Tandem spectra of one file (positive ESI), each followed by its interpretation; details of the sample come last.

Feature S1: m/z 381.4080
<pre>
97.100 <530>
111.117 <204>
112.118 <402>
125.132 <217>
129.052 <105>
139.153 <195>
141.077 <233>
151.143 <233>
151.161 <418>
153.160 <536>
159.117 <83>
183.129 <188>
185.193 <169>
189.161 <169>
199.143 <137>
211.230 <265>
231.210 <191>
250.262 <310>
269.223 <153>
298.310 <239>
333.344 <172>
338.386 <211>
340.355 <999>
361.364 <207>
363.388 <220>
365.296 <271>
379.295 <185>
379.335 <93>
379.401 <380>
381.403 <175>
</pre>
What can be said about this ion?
Tentative composition C26H53O+. A better scan would help confirm this. Much of the strong signal is not assigned to this ion. Eluted at 535 s.

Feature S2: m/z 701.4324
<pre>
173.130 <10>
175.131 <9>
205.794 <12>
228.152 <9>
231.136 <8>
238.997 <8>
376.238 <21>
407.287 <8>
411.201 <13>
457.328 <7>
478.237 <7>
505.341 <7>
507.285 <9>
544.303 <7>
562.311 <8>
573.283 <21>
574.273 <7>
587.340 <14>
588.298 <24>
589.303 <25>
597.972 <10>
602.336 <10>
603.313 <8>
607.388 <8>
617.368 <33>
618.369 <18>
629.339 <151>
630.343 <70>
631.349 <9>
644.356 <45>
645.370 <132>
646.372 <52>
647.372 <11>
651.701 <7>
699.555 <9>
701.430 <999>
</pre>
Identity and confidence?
Mass differences fit C4H8 to 645.370. Tentative composition C42H63NaO5P+. Another ion of the same compound would help confirm this. Confidence 0.78. Eluted at 537 s.

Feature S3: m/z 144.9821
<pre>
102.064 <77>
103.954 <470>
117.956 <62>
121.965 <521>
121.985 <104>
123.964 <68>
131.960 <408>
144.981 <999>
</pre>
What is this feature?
Likely inorganic or metal-containing ion. Confidence 0.80. Eluted at 539 s.

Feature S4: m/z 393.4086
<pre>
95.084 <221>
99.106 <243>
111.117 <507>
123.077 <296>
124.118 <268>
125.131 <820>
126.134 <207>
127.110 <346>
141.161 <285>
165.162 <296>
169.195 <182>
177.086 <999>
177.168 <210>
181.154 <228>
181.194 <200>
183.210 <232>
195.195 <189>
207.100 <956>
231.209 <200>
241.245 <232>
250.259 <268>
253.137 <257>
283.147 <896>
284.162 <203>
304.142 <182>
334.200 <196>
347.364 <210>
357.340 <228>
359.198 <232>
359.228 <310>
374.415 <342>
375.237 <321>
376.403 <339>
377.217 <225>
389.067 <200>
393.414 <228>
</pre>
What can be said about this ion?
Mass differences fit C2H6O to 347.364. Low-mass fragments fit 169.195 C12H25+, 111.117 C8H15+. Formula: undetermined. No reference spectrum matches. Eluted at 540 s.

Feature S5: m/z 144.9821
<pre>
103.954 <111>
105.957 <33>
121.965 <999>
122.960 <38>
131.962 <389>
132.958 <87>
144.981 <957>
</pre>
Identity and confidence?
Likely inorganic or metal-containing ion. Confidence 0.80. Eluted at 542 s.

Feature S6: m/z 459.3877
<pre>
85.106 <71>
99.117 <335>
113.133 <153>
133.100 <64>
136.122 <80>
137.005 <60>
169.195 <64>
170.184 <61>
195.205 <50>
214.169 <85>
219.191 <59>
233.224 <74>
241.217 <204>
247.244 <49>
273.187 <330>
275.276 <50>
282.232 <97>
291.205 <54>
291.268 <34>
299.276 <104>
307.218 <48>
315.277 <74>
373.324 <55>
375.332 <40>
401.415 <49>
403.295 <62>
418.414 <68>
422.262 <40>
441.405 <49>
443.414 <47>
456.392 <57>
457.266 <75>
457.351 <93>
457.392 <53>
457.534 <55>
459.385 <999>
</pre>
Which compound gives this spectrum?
Tentative composition C27H55O3S+. A better scan would help confirm this. Eluted at 543 s.

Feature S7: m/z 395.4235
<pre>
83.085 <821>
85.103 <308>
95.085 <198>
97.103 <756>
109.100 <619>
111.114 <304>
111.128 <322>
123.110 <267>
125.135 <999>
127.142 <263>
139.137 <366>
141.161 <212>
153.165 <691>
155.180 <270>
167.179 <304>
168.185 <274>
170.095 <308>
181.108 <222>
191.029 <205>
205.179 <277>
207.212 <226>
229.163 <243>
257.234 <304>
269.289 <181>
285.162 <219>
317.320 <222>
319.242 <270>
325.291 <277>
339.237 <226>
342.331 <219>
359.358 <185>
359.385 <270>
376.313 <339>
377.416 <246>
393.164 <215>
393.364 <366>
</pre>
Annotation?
Tentative composition C27H55O+. A better scan would help confirm this. Much of the strong signal is not assigned to this ion. Eluted at 543 s.

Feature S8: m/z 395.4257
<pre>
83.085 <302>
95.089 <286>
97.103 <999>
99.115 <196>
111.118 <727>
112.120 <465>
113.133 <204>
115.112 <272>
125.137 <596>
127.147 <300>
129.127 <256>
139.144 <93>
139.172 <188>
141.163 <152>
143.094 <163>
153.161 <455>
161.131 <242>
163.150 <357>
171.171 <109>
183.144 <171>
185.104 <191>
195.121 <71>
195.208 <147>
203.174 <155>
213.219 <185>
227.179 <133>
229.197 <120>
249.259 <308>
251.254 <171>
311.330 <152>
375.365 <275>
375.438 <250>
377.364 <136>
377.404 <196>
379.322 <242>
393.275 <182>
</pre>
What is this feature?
Tentative composition C27H55O+. A better scan would help confirm this. Much of the strong signal is not assigned to this ion. Eluted at 544 s.

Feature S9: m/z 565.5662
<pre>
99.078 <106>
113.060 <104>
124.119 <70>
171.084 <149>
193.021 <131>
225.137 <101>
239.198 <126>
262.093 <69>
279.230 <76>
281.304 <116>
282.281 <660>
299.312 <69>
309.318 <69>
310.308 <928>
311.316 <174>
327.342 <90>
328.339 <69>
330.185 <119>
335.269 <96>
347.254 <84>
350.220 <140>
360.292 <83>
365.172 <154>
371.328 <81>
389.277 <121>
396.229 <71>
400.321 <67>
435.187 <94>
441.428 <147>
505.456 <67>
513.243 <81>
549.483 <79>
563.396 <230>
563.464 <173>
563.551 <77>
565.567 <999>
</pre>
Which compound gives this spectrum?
Tentative composition C36H73N2O2+. Eluted at 544 s.

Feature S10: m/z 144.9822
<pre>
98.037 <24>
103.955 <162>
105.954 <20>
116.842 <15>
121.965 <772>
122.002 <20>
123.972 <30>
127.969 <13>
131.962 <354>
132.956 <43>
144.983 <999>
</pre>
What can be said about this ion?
Likely inorganic or metal-containing ion. Confidence 0.80. Eluted at 545 s.

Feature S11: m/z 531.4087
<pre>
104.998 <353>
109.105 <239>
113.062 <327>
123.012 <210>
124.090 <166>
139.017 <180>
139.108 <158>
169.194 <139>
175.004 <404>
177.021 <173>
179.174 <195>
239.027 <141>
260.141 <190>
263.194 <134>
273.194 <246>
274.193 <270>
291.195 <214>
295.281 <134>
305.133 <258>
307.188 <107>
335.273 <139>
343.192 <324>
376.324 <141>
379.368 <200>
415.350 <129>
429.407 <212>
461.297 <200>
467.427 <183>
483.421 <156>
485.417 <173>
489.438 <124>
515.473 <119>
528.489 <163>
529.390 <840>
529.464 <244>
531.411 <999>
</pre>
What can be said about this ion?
Tentative composition C30H59O5S+. Eluted at 545 s.

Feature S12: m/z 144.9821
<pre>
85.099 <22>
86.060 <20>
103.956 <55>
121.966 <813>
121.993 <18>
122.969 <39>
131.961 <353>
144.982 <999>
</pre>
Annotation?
Likely inorganic or metal-containing ion. Confidence 0.80. Eluted at 547 s.

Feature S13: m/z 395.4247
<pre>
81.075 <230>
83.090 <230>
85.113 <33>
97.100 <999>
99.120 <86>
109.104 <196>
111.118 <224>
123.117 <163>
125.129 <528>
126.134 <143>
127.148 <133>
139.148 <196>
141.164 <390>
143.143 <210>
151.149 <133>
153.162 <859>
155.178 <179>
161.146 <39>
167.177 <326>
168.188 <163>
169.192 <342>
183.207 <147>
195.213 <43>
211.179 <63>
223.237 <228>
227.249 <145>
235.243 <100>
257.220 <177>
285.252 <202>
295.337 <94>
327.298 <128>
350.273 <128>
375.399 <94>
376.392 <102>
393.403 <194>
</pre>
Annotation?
Tentative composition C27H55O+. A better scan would help confirm this. Much of the strong signal is not assigned to this ion. Eluted at 547 s.

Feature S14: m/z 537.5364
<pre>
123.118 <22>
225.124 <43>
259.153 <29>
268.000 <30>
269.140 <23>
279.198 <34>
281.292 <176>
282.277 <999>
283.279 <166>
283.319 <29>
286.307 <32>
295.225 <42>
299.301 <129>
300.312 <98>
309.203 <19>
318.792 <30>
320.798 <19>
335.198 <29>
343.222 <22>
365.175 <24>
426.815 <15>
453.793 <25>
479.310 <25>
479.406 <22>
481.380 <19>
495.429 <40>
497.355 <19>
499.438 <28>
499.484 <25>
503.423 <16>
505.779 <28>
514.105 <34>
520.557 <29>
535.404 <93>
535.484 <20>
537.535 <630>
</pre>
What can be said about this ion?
C34H69N2O2+; most likely C34H68N2O2 as [M+H]+. No structure assigned. A better scan would help confirm this. Confidence 0.78. Eluted at 547 s.
Structure candidates for C34H68N2O2 [M+H]+, most likely first: N-[2-(hexadecanoylamino)ethyl]hexadecanamide, CCCCCCCCCCCCCCCC(=O)NCCNC(=O)CCCCCCCCCCCCCCC 16% | 2-hexyl-N-[2-(2-hexyldecanoylamino)ethyl]decanamide, CCCCCCCCC(CCCCCC)C(=O)NCCNC(=O)C(CCCCCC)CCCCCCCC 5% | none of these 79%

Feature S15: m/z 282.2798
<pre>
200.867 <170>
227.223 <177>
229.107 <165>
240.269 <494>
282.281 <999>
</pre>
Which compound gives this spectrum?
Mass differences fit C2H2O to 240.269. C18H36NO+; most likely C18H35NO as [M+H]+. No structure assigned. Confidence 0.70. Eluted at 547 s.

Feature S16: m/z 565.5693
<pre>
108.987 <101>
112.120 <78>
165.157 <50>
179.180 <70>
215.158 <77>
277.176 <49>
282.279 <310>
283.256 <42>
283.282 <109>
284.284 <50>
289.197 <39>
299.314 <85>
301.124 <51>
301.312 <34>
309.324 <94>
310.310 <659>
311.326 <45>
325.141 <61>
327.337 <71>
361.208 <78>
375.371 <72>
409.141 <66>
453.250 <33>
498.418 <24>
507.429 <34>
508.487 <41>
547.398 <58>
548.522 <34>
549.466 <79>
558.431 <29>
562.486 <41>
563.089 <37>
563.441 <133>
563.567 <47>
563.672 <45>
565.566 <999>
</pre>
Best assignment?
Tentative composition C36H73N2O2+. Confidence 0.55. Eluted at 547 s.
Structure candidates for C36H72N2O2 [M+H]+, most likely first: N-[2-(hexadecanoylamino)ethyl]octadecanamide, CCCCCCCCCCCCCCCCCC(=O)NCCNC(=O)CCCCCCCCCCCCCCC 20% | N-[4-(hexadecanoylamino)butyl]hexadecanamide, CCCCCCCCCCCCCCCC(=O)NCCCCNC(=O)CCCCCCCCCCCCCCC 9% | none of these 71%

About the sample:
Sample origin: Homo sapiens
MS platform: maXis
Preparation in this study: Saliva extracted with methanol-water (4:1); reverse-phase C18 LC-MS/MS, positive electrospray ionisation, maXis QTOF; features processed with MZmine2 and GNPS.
Dentition stage: Mixed
Clinical group: healthy, caries free
Method: C18 reverse phase, ESI positive, maXis
Extract: methanol-water (4:1)
Material: saliva
Title: Children Saliva
